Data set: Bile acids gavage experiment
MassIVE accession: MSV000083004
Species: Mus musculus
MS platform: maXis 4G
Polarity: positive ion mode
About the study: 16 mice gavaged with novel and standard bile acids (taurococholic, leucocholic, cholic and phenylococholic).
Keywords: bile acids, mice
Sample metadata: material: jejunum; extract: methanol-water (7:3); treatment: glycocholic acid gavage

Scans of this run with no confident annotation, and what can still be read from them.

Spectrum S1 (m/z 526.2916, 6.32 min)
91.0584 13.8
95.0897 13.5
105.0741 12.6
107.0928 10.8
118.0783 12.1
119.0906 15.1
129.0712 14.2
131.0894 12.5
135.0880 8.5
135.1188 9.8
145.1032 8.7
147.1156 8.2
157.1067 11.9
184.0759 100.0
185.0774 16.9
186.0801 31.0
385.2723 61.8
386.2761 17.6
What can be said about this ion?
Composition C27H45NO7P+; not identified further.

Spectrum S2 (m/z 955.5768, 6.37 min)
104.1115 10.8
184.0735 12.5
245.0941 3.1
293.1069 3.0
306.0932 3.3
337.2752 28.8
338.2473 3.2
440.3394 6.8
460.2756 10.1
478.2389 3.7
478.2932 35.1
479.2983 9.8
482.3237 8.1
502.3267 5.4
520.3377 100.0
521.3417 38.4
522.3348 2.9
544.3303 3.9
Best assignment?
Tentative composition C46H89N2O14P2+. A better scan would help confirm this. Much of the strong signal is not assigned to this ion.

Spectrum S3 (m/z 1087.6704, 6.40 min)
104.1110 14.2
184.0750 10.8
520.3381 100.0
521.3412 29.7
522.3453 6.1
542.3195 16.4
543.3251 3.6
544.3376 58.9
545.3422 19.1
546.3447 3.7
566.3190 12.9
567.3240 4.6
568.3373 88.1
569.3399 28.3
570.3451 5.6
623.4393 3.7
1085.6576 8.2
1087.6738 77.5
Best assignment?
Composition C56H101N2O14P2+; not identified further. A better scan would help confirm this. Much of the strong signal is not assigned to this ion.

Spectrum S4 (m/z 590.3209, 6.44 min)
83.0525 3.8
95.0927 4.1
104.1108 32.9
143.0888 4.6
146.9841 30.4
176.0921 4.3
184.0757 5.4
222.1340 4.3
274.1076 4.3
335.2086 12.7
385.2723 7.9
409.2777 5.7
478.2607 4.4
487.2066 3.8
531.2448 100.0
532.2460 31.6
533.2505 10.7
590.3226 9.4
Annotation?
Composition C30H50NNaO7P+; not identified further.

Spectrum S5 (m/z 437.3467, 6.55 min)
109.1013 6.7 "C8H13+"
112.0893 26.4
114.0808 13.4
115.0920 7.8
116.0743 21.0
119.0892 6.9
120.0856 7.2
130.1020 32.1
135.1209 8.6
158.0962 100.0 "C11H12N+"
163.1486 9.0 "C12H19+"
175.1208 61.0
217.2000 7.3
377.3204 12.6
378.2943 37.3
379.2968 10.8
420.3197 30.8
437.3467 79.2 "C24H45N4O3+ (precursor)"
Which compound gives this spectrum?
Composition C24H45N4O3+; not identified further. Class: Carboxylic acids and derivatives. A better scan would help confirm this.

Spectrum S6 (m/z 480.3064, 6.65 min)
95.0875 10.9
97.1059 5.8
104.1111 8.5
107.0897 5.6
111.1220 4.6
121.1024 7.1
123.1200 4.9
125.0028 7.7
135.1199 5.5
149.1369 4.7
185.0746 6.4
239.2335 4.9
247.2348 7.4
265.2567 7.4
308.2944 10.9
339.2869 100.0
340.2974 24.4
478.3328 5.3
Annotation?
Composition C23H47NO7P+; not identified further. A better scan would help confirm this.

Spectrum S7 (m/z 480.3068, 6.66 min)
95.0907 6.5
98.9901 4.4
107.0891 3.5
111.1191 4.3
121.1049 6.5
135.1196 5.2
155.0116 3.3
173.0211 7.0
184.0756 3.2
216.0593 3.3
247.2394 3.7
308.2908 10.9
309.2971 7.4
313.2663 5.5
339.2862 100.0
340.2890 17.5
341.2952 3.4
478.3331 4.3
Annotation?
Composition C23H47NO7P+; not identified further. A better scan would help confirm this.

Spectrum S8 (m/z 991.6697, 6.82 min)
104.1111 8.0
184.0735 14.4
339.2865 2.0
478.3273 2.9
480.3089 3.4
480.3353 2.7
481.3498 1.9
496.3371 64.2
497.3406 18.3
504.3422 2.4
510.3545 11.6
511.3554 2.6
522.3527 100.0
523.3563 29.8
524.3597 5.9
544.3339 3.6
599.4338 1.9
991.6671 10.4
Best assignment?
Tentative composition C48H101N2O14P2+. Another ion of the same compound would help confirm this. Much of the strong signal is not assigned to this ion.

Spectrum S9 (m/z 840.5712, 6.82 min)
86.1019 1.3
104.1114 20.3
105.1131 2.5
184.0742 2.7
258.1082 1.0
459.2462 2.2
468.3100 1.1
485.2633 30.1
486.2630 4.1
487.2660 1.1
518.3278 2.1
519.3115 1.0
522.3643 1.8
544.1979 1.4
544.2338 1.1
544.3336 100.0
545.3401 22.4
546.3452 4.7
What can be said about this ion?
Tentative composition C44H84NNaO10P+. Another ion of the same compound would help confirm this.

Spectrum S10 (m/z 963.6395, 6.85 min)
104.1111 10.3
184.0726 12.8 "C9H12O4+•"
464.3087 2.4
465.3087 1.7
478.3372 3.6
479.3346 2.0
480.3022 1.7
480.3407 1.9
496.3374 100.0
497.2452 1.6
497.3412 39.6
498.3398 8.2
499.3433 1.6
502.2889 2.0
518.3119 2.7
522.3526 14.3
523.3610 5.0
545.3287 1.5
Identity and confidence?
Tentative composition C46H97N2O14P2+. A better scan would help confirm this.

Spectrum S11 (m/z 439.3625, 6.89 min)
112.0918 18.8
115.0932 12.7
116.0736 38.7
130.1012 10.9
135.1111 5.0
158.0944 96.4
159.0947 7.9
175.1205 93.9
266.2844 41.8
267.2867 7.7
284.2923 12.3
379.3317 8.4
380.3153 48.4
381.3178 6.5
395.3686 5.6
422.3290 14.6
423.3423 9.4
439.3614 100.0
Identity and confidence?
Formula candidates: C24H47N4O3+ (score 0.13, explains 46%).

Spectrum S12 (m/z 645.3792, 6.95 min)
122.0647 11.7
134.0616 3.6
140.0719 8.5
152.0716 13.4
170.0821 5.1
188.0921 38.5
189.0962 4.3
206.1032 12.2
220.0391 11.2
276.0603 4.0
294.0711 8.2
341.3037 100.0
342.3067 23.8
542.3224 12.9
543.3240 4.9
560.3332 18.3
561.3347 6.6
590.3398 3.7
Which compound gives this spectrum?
By mass alone: 170.0821 C8H12NO3+, 152.0716 C8H10NO2+, 140.0719 C7H10NO2+.

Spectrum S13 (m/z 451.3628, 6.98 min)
81.0771 3.5
95.0881 4.9
96.0921 3.3
107.0910 3.4
112.0914 15.2
130.0894 10.6
145.1031 4.0
172.1093 100.0 "C7H14N3O2+"
173.1125 9.3
189.1303 4.8
263.2319 4.3
280.2966 20.0
298.3022 4.6
313.2809 3.2
392.3127 22.9
434.3377 11.4 "C25H44N3O3+ (loss of NH3)"
448.3282 3.6
451.3648 32.1 "C25H47N4O3+ (precursor)"
What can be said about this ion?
Composition C25H47N4O3+; not identified further. A better scan would help confirm this.
Candidates for C25H46N4O3 [M+H]+, with the chance of each: CCCCCC=CCC=CCCCCCCCCCC(=O)NC(CCN=C(N)N)C(=O)O (0.06); other (0.94)

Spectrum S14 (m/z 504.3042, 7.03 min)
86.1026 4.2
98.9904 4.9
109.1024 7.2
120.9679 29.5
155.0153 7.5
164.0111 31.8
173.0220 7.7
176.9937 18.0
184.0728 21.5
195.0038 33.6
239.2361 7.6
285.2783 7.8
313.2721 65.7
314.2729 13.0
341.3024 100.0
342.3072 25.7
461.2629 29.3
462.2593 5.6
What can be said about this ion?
Composition C23H48NNaO7P+; not identified further.

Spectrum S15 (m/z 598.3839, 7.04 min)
86.1034 6.2
104.1115 21.0
121.1025 6.0 "C9H13+"
125.0075 5.0
135.1191 5.3
149.1194 5.9
159.1220 6.1
168.0408 5.8
184.0730 100.0 "C5H15NO4P+"
185.0838 7.5
201.0768 6.4
201.1644 6.2 "C15H21+"
208.0670 9.2
213.1622 7.5
241.1965 6.2 "C18H25+"
258.1111 6.0 "C8H21NO6P+"
337.2533 14.9
462.2631 19.1 "C22H41NO7P+ (loss of C10H16)"
Identity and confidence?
Likely the lipid LPC 24:5 (C32H56NO7P, [M+H]+).

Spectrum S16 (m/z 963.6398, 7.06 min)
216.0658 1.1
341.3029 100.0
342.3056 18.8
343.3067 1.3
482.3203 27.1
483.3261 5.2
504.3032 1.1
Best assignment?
Tentative composition C46H97N2O14P2+.

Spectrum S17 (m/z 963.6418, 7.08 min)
104.1128 4.7
184.0744 11.6 "C5H15NO4P+"
313.2746 4.0 "C19H37O3+"
341.3044 100.0 "C21H41O3+"
342.3071 21.5
343.3069 5.1
387.2519 3.3
424.3440 2.3
464.3133 2.4
482.3219 28.0
483.3252 8.1
504.3002 2.6
515.3292 3.1
524.3664 3.5
532.3408 2.5
546.3465 9.3
547.3627 2.5
558.3497 4.9
Identity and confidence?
Tentative composition C46H97N2O14P2+. Class: Glycerophospholipids.

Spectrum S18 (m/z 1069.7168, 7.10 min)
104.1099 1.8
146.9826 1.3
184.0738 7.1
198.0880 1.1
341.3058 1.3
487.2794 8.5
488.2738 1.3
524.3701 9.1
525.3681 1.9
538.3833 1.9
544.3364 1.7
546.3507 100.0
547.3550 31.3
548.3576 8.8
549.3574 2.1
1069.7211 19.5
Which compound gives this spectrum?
Composition C52H108N2NaO14P2+; not identified further. Much of the strong signal is not assigned to this ion.

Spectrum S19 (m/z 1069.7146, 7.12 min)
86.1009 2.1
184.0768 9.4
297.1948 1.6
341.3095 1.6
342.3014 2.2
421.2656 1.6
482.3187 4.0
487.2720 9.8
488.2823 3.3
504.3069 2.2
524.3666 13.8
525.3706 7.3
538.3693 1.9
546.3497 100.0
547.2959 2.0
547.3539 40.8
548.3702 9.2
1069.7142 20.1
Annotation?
Tentative composition C52H108N2NaO14P2+. Much of the strong signal is not assigned to this ion.

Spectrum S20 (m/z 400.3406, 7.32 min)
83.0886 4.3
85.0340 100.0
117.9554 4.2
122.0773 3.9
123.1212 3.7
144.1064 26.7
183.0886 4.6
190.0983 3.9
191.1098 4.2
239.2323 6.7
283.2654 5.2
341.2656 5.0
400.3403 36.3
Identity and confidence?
Tentative composition C23H46NO4+. Much of the strong signal is not assigned to this ion.

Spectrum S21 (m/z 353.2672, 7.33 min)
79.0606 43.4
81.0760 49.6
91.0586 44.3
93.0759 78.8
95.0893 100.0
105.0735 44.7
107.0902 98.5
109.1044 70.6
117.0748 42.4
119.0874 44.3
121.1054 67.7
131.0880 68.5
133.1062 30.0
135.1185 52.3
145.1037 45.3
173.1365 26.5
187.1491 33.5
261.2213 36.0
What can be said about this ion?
Tentative composition C21H37O4+. A better scan would help confirm this. Much of the strong signal is not assigned to this ion.

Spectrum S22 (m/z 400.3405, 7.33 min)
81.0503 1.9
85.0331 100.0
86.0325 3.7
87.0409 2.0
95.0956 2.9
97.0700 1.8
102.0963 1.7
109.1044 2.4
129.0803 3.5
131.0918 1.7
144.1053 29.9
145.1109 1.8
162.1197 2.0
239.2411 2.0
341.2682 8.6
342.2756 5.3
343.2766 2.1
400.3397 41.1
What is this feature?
Composition C23H46NO4+; not identified further. A better scan would help confirm this. Much of the strong signal is not assigned to this ion.

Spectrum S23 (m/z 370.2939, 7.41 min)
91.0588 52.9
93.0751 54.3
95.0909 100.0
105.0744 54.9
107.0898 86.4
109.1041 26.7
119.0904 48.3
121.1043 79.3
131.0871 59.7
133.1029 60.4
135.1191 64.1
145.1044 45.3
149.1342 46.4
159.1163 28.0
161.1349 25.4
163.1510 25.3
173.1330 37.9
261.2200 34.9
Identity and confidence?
Composition C21H40NO4+; not identified further. A better scan would help confirm this. Much of the strong signal is not assigned to this ion.

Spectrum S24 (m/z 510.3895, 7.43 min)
85.1059 1.9
86.1031 2.5
95.0920 2.9
104.1109 81.0
105.1154 2.4
125.0022 19.7
132.0159 1.8
155.0105 4.3 "C3H8O5P+"
175.0474 2.2
181.0276 7.2 "C5H10O5P+"
184.0737 100.0 "C5H15NO4P+"
185.0762 5.7
237.0862 2.0
240.0904 4.6
337.2719 2.5
339.2870 4.1
508.3739 7.9
510.3869 22.4
Annotation?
Tentatively the lipid LPC O-18:0 (C26H56NO6P, [M+H]+). A better scan would help confirm this.

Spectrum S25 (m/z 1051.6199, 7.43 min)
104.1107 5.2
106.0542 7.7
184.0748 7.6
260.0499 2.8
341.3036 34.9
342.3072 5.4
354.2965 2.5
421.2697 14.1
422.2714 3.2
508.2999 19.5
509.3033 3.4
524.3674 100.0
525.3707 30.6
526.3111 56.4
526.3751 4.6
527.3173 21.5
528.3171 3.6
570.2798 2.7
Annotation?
Tentative composition C48H97N2O18P2+. Much of the strong signal is not assigned to this ion.
